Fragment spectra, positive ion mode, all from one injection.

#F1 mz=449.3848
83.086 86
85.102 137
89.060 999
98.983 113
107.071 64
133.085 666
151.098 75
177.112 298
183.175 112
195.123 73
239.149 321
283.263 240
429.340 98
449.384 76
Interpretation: [M+H]+ of C25H52O6; a weak lead is CCCCCCCCCCCCCCCOCCOCCOCCOCCOCCO or something close to it. Retention time: 6.1 min.
Peak assignments: 83.086: C6H11+; 85.102: C6H13+; 183.175: C12H23O+; 195.123: C8H19O5+; 239.149: C10H23O6+; 449.384: precursor
Possible structures for C25H52O6 [M+H]+ (probability): CCCCCCCCCCCCCCCOCCOCCOCCOCCOCCO, p=39%; not listed, p=61%

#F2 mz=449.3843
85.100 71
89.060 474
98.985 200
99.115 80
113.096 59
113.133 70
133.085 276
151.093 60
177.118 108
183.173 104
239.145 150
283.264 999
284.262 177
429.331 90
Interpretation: Composition C25H53O6+; not identified further. A better scan would help confirm this. Much of the strong signal is not assigned to this ion. Retention time: 6.1 min.

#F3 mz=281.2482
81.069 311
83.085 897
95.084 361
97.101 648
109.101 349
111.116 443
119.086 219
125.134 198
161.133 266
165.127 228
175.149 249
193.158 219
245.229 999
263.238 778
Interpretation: C18H33O2+; most likely C18H32O2 as [M+H]+. No structure assigned. Retention time: 6.1 min.
Peak assignments: 83.085: C6H11+; 97.101: C7H13+; 109.101: C8H13+; 111.116: C8H15+; 119.086: C9H11+; 165.127: C11H17O+; 193.158: C13H21O+; 263.238: C18H31O+

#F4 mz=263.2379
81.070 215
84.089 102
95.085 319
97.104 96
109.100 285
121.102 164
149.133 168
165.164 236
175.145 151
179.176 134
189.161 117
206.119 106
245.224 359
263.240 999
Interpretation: Fragments with one fitting formula: 165.164 C12H21+, 149.133 C11H17+, 81.070 C6H9+. Retention time: 6.2 min.

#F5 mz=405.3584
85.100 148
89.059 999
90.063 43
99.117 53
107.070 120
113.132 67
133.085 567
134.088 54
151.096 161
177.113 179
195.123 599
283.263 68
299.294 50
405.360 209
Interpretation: [M+H]+ of C23H48O5; a weak lead is 2-[2-[2-(2-pentadecoxyethoxy)ethoxy]ethoxy]ethanol, CCCCCCCCCCCCCCCOCCOCCOCCOCCO or something close to it. Retention time: 6.2 min.
Peak assignments: 85.100: C6H13+; 99.117: C7H15+; 107.070: C4H11O3+; 113.132: C8H17+; 151.096: C6H15O4+; 195.123: C8H19O5+; 299.294: C19H39O2+; 405.360: precursor
Possible structures for C23H48O5 [M+H]+ (probability): 2-[2-[2-(2-pentadecoxyethoxy)ethoxy]ethoxy]ethanol, CCCCCCCCCCCCCCCOCCOCCOCCOCCO, p=68%; not listed, p=32%

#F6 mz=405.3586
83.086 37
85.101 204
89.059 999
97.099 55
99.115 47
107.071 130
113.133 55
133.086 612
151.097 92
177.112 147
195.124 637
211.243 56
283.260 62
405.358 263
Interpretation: [M+H]+ of C23H48O5; a weak lead is 2-[2-[2-(2-pentadecoxyethoxy)ethoxy]ethoxy]ethanol, CCCCCCCCCCCCCCCOCCOCCOCCOCCO or something close to it. Retention time: 6.2 min.
Peak assignments: 85.101: C6H13+; 107.071: C4H11O3+; 113.133: C8H17+; 151.097: C6H15O4+; 195.124: C8H19O5+; 211.243: C15H31+; 405.358: precursor
Possible structures for C23H48O5 [M+H]+ (probability): 2-[2-[2-(2-pentadecoxyethoxy)ethoxy]ethoxy]ethanol, CCCCCCCCCCCCCCCOCCOCCOCCOCCO, p=68%; not listed, p=32%

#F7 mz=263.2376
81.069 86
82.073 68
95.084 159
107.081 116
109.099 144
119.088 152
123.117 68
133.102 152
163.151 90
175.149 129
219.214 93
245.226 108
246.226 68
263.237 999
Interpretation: Composition C18H31O+; not identified further. A better scan would help confirm this. Retention time: 6.2 min.

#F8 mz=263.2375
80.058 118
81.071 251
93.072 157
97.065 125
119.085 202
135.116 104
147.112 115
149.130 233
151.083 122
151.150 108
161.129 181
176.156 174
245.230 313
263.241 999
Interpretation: Fragments with one fitting formula: 135.116 C10H15+, 119.085 C9H11+, 81.071 C6H9+. Retention time: 6.2 min.

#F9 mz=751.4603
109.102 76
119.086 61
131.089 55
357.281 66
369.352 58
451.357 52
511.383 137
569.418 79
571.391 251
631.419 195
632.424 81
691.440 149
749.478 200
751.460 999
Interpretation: Precursor loses C2H4O2 to 691.440. Fragments with one fitting formula: 119.086 C9H11+, 109.102 C8H13+. Retention time: 6.2 min.

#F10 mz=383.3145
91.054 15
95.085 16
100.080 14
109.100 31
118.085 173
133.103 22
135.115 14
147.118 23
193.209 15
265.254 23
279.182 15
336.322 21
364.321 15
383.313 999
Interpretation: Best ion formula, uncertain: C23H43O4+. A better scan would help confirm this. Retention time: 6.3 min.

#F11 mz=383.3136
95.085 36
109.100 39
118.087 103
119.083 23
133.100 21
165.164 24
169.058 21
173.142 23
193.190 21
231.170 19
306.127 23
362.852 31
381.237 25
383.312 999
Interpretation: Best ion formula, uncertain: C23H43O4+. A better scan would help confirm this. Retention time: 6.3 min.

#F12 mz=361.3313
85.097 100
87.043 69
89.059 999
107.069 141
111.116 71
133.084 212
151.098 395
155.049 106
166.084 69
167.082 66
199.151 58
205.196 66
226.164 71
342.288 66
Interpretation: [M+H]+ of C21H44O4; a weak lead is 2-[2-(2-pentadecoxyethoxy)ethoxy]ethanol, CCCCCCCCCCCCCCCOCCOCCOCCO or something close to it. A better scan would help confirm this. Retention time: 6.3 min.
Peak assignments: 111.116: C8H15+
Possible structures for C21H44O4 [M+H]+ (probability): 2-[2-(2-pentadecoxyethoxy)ethoxy]ethanol, CCCCCCCCCCCCCCCOCCOCCOCCO, p=60%; not listed, p=40%

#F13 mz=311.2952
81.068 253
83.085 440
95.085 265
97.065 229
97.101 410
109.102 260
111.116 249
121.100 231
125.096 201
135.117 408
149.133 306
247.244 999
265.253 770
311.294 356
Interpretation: Composition C20H39O2+; not identified further. Retention time: 6.3 min.
Peak assignments: 83.085: C6H11+; 95.085: C7H11+; 97.065: C6H9O+; 97.101: C7H13+; 109.102: C8H13+; 111.116: C8H15+; 121.100: C9H13+; 125.096: C8H13O+; 135.117: C10H15+; 149.133: C11H17+; 265.253: C18H33O+; 311.294: precursor

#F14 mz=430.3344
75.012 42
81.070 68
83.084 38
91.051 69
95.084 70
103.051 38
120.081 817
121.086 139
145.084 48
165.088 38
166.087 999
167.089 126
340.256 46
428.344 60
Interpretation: Fragments with one fitting formula: 120.081 C8H10N+, 81.070 C6H9+. Commonly read as 120.081 (phenylalanine immonium), though other structures fit. Candidate ion formulas, none certain: C24H48NO3S+ 0.34; C27H44NO3+ 0.31. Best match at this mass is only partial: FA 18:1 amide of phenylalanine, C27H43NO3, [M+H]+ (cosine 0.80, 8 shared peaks). Retention time: 6.4 min.

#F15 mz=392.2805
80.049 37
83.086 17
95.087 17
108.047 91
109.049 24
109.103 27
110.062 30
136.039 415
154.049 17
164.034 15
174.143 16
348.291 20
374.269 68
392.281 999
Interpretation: Likely 5-(hexadecanoylamino)-2-hydroxybenzoic acid, CCCCCCCCCCCCCCCC(=O)Nc1ccc(O)c(C(=O)O)c1 or a close isomer (C23H37NO4, [M+H]+). Retention time: 6.5 min.
Peak assignments: 80.049: C5H6N+; 83.086: C6H11+; 136.039: C7H6NO2+; 154.049: C7H8NO3+; 348.291: C22H38NO2+; 374.269: C23H36NO3+; 392.281: precursor
Possible structures for C23H37NO4 [M+H]+ (probability): 5-(hexadecanoylamino)-2-hydroxybenzoic acid, CCCCCCCCCCCCCCCC(=O)Nc1ccc(O)c(C(=O)O)c1, p=72%; not listed, p=28%

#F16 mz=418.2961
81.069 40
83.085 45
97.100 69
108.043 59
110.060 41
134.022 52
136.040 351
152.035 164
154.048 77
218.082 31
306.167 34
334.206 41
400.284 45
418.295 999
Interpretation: Tentatively the lipid FA 18:1 amide of 5-aminosalicylic acid (C25H39NO4, [M+H]+). Retention time: 6.5 min.
Peak assignments: 81.069: C6H9+; 83.085: C6H11+; 97.100: C7H13+; 110.060: C6H8NO+; 136.040: C7H6NO2+; 152.035: C7H6NO3+; 218.082: C12H12NO3+; 400.284: C25H38NO3+; 418.295: precursor

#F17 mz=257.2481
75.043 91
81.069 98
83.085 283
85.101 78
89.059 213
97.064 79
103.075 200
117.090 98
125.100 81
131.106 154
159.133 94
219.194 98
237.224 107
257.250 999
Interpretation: Fragments with one fitting formula: 85.101 C6H13+, 83.085 C6H11+, 75.043 C3H7O2+. Retention time: 6.5 min.

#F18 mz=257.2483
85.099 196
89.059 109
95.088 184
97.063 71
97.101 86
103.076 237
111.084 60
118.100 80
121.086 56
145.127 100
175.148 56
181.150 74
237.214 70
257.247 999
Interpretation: Composition C16H33O2+; not identified further. May be an in-source fragment. Retention time: 6.6 min.

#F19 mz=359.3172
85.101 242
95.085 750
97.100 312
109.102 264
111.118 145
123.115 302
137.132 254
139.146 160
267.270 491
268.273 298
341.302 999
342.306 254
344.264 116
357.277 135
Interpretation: Composition C21H43O4+; not identified further. A better scan would help confirm this. Retention time: 6.6 min.

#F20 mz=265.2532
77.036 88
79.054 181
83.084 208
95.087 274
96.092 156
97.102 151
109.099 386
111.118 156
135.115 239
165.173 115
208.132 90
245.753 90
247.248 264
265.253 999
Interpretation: Composition C18H33O+; not identified further. A better scan would help confirm this. Retention time: 6.7 min.

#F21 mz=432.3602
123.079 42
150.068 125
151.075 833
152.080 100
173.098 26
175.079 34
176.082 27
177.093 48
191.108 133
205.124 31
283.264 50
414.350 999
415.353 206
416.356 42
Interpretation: Precursor loses H2O to 414.350. Candidate ion formulas, none certain: C26H46N3O2+ 0.45; C24H51NO3P+ 0.15. Retention time: 6.7 min.

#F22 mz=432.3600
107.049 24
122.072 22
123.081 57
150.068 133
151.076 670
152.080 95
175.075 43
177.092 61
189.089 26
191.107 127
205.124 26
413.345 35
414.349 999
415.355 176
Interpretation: Precursor loses H2O to 414.349. Candidate ion formulas, none certain: C26H46N3O2+ 0.44; C24H51NO3P+ 0.14. Retention time: 6.7 min.

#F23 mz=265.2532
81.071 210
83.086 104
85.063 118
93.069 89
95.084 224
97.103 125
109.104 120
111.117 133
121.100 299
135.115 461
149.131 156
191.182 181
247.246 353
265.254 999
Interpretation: Composition C18H33O+; not identified further. A better scan would help confirm this. Retention time: 6.7 min.

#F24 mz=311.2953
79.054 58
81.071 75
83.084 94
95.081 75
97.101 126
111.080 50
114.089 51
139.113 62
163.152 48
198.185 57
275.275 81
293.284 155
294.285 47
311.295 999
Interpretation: Composition C20H39O2+; not identified further. Retention time: 6.8 min.

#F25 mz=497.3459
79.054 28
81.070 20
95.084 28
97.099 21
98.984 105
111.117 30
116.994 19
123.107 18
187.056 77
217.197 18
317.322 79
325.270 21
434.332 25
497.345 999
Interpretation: Best ion formula, uncertain: C26H50NaO7+. Another ion of the same compound would help confirm this. Retention time: 6.8 min.

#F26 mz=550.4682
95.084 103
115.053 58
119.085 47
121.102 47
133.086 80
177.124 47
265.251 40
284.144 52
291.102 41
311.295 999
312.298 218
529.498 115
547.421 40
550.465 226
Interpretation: Composition C30H64NO7+; not identified further. A better scan would help confirm this. Much of the strong signal is not assigned to this ion. Retention time: 6.8 min.

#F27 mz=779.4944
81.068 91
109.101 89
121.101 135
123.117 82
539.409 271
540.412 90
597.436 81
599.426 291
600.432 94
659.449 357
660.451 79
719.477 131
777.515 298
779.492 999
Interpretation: Best ion formula, uncertain: C38H76KO13+. Another ion of the same compound would help confirm this. Retention time: 6.8 min.
Peak assignments: 109.101: C8H13+; 121.101: C9H13+; 123.117: C9H15+; 539.409: C30H60KO5+; 599.426: C32H64KO7+; 659.449: C34H68KO9+; 779.492: precursor

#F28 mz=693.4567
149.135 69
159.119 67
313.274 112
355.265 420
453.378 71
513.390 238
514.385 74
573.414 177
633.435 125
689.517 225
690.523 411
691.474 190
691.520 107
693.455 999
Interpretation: Precursor loses C2H4O2 to 633.435, C6H12O6 to 513.390. Retention time: 6.8 min.

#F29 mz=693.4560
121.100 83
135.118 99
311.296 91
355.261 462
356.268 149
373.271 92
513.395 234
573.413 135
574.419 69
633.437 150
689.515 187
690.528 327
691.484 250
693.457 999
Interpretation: Precursor loses C2H4O2 to 633.437. Fragments with one fitting formula: 135.118 C10H15+. Retention time: 6.8 min.

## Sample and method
Source: Homo sapiens
Acquired on: maXis
Study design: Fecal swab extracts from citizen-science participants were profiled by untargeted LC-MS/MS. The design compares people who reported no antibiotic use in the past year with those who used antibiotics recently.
Run details: extract: 90% ethanol; material: feces (swab extract); method: RP C18 LC-MS/MS positive, maXis qTOF
Study: AMG 500 antibiotics 09222016
MassIVE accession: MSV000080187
